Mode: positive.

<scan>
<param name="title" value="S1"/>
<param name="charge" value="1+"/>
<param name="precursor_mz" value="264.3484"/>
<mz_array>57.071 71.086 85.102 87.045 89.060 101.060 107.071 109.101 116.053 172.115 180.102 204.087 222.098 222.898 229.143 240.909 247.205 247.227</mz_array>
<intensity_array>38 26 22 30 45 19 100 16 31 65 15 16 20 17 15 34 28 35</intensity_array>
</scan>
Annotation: Small ions: 57.071 C4H9+. Formula: undetermined. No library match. Energy setting: 25.

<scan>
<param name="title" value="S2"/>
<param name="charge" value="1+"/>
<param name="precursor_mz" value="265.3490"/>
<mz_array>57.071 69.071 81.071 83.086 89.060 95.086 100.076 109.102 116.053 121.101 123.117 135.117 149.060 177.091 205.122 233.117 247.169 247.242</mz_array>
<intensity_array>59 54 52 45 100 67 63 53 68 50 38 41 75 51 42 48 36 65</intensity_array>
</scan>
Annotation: Formula: undetermined. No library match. Energy setting: 25.

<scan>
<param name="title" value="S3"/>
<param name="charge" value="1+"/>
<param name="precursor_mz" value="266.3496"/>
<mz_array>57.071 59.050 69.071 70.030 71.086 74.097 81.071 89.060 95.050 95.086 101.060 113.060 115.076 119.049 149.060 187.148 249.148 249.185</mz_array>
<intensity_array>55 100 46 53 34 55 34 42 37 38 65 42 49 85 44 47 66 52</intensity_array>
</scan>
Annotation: Small ions: 59.050 C3H7O+. Formula: undetermined. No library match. Energy setting: 25.

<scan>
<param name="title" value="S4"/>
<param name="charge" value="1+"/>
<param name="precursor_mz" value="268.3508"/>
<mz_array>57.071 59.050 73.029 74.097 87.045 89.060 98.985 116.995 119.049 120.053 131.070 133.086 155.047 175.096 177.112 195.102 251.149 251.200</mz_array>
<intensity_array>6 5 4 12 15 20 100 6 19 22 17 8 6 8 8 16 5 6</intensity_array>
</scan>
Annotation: Small ions: 57.071 C4H9+. Formula: undetermined. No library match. Energy setting: 25.

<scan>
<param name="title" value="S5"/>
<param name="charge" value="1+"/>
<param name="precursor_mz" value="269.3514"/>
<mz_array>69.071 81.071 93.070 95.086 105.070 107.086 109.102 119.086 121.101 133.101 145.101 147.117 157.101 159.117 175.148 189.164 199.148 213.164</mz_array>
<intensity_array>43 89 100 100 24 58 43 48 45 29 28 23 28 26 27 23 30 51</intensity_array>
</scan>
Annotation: Small ions: 69.071 C5H9+. Formula: undetermined. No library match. Energy setting: 25.

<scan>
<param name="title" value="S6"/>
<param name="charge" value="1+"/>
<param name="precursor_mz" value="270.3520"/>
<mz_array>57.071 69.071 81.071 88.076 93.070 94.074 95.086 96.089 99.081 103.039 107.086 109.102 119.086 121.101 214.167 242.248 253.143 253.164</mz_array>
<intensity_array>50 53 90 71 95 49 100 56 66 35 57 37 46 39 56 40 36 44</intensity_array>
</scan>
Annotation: Small ions: 69.071 C5H9+, 57.071 C4H9+. Formula: undetermined. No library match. Energy setting: 25.

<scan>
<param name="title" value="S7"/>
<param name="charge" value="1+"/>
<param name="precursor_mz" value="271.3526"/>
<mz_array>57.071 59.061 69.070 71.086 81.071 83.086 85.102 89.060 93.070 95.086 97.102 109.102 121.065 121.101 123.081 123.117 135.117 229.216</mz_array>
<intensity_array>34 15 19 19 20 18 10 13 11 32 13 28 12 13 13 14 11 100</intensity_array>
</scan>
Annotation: Small ions: 71.086 C5H11+, 69.070 C5H9+, 59.061 C2H7N2+, 57.071 C4H9+. Formula: undetermined. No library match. Energy setting: 25.

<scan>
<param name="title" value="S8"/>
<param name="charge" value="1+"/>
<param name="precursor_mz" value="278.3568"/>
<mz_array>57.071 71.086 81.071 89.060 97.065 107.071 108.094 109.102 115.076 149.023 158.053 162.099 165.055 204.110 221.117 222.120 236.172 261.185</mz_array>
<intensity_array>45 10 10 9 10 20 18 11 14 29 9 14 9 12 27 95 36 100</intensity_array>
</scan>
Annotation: Small ions: 71.086 C5H11+. Formula: undetermined. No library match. Energy setting: 25.

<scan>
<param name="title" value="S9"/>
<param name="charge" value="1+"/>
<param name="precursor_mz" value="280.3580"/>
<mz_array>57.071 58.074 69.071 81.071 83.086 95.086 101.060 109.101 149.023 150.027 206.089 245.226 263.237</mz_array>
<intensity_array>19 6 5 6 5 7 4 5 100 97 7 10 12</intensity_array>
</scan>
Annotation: Small ions: 57.071 C4H9+. Formula: undetermined. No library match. Energy setting: 25.

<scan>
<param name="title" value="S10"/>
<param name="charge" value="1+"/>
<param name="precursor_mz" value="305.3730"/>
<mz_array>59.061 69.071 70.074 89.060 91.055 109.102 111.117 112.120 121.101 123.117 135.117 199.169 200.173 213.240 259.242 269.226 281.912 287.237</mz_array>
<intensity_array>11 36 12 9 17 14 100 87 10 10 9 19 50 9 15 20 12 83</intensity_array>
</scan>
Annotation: Small ions: 91.055 C7H7+, 89.060 C4H9O2+, 69.071 C5H9+, 59.061 C2H7N2+. Often a marker: 91.055 (benzyl or tropylium); isomers are possible. Formula: undetermined. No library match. Energy setting: 25.

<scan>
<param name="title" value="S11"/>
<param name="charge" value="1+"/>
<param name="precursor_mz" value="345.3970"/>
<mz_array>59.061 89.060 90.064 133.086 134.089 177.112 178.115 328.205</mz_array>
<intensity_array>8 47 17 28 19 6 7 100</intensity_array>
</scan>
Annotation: Small ions: 89.060 C4H9O2+, 59.061 C2H7N2+. Often a marker: 89.060 (polyethylene glycol unit); isomers are possible. Formula: undetermined. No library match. Energy setting: 25.

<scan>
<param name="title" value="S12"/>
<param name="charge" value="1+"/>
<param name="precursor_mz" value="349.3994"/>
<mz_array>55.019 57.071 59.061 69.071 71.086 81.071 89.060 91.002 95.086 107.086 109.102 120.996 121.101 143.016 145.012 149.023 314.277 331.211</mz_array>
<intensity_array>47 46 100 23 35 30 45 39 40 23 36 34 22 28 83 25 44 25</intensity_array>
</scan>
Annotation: Small ions: 109.102 C8H13+, 107.086 C8H11+, 95.086 C7H11+, 89.060 C4H9O2+, 81.071 C6H9+, 71.086 C5H11+, 69.071 C5H9+, 59.061 C2H7N2+. Often a marker: 89.060 (polyethylene glycol unit); isomers are possible. Formula: undetermined. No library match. Energy setting: 25.

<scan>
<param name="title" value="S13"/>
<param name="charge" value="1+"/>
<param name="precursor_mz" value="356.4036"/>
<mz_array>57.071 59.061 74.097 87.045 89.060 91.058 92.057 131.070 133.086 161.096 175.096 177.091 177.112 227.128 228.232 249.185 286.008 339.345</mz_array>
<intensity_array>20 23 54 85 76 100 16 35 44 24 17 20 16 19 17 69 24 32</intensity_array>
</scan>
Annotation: Small ions: 89.060 C4H9O2+, 87.045 C4H7O2+, 74.097 C4H12N+, 59.061 C2H7N2+, 57.071 C4H9+. Often a marker: 89.060 (polyethylene glycol unit); isomers are possible. Formula: undetermined. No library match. Energy setting: 25.

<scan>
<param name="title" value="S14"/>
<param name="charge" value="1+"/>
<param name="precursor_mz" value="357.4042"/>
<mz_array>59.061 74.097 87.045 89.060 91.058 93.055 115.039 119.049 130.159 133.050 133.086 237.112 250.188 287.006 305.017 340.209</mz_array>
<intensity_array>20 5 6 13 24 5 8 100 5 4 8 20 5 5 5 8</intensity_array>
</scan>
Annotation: Small ions: 89.060 C4H9O2+, 87.045 C4H7O2+, 59.061 C2H7N2+. Formula: undetermined. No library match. Energy setting: 25.

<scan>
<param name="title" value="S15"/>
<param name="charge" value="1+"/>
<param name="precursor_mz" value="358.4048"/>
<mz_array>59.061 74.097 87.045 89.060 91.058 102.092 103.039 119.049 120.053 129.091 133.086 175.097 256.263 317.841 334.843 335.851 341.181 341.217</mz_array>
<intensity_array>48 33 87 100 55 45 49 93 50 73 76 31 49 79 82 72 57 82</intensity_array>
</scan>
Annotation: Small ions: 103.039 C4H7O3+, 102.092 C5H12NO+, 89.060 C4H9O2+, 87.045 C4H7O2+, 74.097 C4H12N+, 59.061 C2H7N2+. Often a marker: 89.060 (polyethylene glycol unit); isomers are possible. Formula: undetermined. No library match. Energy setting: 25.

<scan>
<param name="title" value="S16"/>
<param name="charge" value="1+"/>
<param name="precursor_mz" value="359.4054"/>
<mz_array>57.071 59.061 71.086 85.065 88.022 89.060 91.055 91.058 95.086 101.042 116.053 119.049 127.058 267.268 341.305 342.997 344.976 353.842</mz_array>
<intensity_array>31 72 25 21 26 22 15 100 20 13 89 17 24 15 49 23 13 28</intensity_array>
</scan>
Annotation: Small ions: 95.086 C7H11+, 91.055 C7H7+, 89.060 C4H9O2+, 85.065 C5H9O+, 71.086 C5H11+, 59.061 C2H7N2+. Often a marker: 89.060 (polyethylene glycol unit); isomers are possible. Formula: undetermined. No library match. Energy setting: 25.

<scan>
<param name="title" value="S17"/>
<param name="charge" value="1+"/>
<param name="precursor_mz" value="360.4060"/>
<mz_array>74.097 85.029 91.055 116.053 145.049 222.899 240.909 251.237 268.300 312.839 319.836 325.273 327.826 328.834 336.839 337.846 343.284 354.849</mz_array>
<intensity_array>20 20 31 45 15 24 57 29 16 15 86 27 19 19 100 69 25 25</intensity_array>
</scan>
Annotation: Small ions: 91.055 C7H7+, 85.029 C4H5O2+, 74.097 C4H12N+. Often a marker: 91.055 (benzyl or tropylium); isomers are possible. Formula: undetermined. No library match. Energy setting: 25.

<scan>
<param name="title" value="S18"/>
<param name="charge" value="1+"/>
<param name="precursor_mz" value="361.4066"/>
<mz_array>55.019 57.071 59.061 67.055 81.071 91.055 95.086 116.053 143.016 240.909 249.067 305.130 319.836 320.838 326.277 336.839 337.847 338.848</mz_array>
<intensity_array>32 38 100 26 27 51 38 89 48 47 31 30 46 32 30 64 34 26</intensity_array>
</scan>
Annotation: Small ions: 95.086 C7H11+, 91.055 C7H7+, 81.071 C6H9+, 67.055 C5H7+, 59.061 C2H7N2+. Often a marker: 91.055 (benzyl or tropylium); isomers are possible. Formula: undetermined. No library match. Energy setting: 25.

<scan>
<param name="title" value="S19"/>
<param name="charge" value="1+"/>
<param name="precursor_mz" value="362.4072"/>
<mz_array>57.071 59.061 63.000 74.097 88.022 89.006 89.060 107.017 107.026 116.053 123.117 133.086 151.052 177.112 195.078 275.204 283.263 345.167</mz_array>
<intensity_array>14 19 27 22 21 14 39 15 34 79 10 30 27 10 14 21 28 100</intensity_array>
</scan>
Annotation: Small ions: 89.060 C4H9O2+, 74.097 C4H12N+, 59.061 C2H7N2+. Often a marker: 89.060 (polyethylene glycol unit); isomers are possible. Formula: undetermined. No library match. Energy setting: 25.

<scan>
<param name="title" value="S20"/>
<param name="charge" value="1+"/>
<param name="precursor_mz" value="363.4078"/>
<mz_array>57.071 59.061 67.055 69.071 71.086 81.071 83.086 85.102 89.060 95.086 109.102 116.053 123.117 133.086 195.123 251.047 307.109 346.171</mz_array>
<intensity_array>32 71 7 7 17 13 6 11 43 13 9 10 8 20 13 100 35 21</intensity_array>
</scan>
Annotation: Small ions: 109.102 C8H13+, 95.086 C7H11+, 89.060 C4H9O2+, 85.102 C6H13+, 83.086 C6H11+, 81.071 C6H9+, 71.086 C5H11+, 69.071 C5H9+, 67.055 C5H7+, 59.061 C2H7N2+. Often a marker: 89.060 (polyethylene glycol unit); isomers are possible. Formula: undetermined. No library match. Energy setting: 25.

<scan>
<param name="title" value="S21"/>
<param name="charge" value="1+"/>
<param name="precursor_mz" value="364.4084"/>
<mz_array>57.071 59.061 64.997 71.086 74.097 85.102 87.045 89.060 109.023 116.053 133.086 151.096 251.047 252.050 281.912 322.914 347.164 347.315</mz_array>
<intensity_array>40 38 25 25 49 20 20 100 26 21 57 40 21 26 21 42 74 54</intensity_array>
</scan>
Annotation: Small ions: 89.060 C4H9O2+, 87.045 C4H7O2+, 85.102 C6H13+, 74.097 C4H12N+, 71.086 C5H11+, 59.061 C2H7N2+. Often a marker: 89.060 (polyethylene glycol unit); isomers are possible. Formula: undetermined. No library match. Energy setting: 25.

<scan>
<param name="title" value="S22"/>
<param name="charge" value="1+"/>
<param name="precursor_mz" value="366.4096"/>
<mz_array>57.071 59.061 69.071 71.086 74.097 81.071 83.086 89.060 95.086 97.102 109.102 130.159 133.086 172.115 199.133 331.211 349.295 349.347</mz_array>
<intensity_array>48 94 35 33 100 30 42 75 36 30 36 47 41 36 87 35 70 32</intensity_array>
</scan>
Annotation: Small ions: 109.102 C8H13+, 97.102 C7H13+, 95.086 C7H11+, 89.060 C4H9O2+, 83.086 C6H11+, 81.071 C6H9+, 74.097 C4H12N+, 71.086 C5H11+, 69.071 C5H9+, 59.061 C2H7N2+. Often a marker: 89.060 (polyethylene glycol unit); isomers are possible. Formula: undetermined. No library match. Energy setting: 25.

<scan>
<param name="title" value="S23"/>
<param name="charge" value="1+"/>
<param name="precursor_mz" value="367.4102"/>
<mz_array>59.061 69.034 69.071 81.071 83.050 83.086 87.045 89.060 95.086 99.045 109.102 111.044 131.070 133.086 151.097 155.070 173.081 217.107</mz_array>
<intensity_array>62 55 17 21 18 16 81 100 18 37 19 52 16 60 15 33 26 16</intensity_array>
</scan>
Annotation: Small ions: 111.044 C6H7O2+, 109.102 C8H13+, 99.045 C5H7O2+, 95.086 C7H11+, 89.060 C4H9O2+, 87.045 C4H7O2+, 83.086 C6H11+, 83.050 C5H7O+, 81.071 C6H9+, 69.071 C5H9+, 69.034 C4H5O+, 59.061 C2H7N2+. Often a marker: 89.060 (polyethylene glycol unit); isomers are possible. Formula: undetermined. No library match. Energy setting: 25.

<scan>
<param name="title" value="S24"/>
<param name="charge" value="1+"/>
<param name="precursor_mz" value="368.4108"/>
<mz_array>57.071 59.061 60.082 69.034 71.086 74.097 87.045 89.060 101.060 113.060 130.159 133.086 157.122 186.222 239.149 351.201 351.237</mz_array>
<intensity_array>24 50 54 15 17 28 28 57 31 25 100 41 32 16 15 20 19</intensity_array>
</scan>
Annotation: Small ions: 101.060 C5H9O2+, 89.060 C4H9O2+, 87.045 C4H7O2+, 74.097 C4H12N+, 71.086 C5H11+, 69.034 C4H5O+, 60.082 C3H10N+, 59.061 C2H7N2+. Often a marker: 89.060 (polyethylene glycol unit); isomers are possible. Formula: undetermined. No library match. Energy setting: 25.

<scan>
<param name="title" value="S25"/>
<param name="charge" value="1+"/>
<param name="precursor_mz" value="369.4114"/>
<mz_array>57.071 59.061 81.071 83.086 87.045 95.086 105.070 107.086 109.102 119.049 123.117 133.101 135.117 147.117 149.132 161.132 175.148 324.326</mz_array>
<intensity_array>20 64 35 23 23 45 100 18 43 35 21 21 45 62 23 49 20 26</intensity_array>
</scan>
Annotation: Small ions: 109.102 C8H13+, 107.086 C8H11+, 105.070 C8H9+, 95.086 C7H11+, 87.045 C4H7O2+, 83.086 C6H11+, 81.071 C6H9+, 59.061 C2H7N2+. Formula: undetermined. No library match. Energy setting: 25.

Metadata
Organism or sample type: Mus musculus
Mass spectrometer: Thermo Q Exactive Plus Orbitrap
Study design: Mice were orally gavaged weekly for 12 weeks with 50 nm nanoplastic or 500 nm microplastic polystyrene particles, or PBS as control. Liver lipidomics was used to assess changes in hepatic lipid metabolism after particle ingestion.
Material: liver
Dose: 100 mg/kg body weight weekly
Treatment: 500 nm polystyrene microplastic
Time: 12 weeks
Sample metadata: sample source: Liver
Title: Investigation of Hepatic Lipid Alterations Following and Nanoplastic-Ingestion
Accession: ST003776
